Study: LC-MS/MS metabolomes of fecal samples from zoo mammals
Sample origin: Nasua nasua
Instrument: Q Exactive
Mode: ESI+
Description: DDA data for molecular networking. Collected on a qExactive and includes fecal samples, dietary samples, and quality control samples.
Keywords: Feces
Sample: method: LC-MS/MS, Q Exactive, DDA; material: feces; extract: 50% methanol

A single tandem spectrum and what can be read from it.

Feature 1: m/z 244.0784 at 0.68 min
70.065;7.1 [C4H8N+ (loss of C4H7NaO6)] 84.044;27.6 [C4H6NO+ (loss of C4H9NaO5)] 84.081;4.4 [C5H10N+ (loss of C3H5NaO6)] 86.060;12.3 [C4H8NO+ (loss of C4H7NaO5)] 112.050;100.0 132.065;69.9 [C5H10NO3+ (loss of C3H5NaO3)] 133.069;5.7 244.079;18.1 [C8H15NNaO6+ precursor]
Assignment: Ion C8H15NNaO6+, likely [M+Na]+ of C8H15NO6; structure open. This scan alone may not settle the call.
Structure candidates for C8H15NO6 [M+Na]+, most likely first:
  N-Acetyl-D-Mannosamine, CC(=O)NC(C=O)C(O)C(O)C(O)CO 0.17
  N-acetylglucosamine, CC(=O)NC1C(O)OC(CO)C(O)C1O 0.09
  none of these 0.74
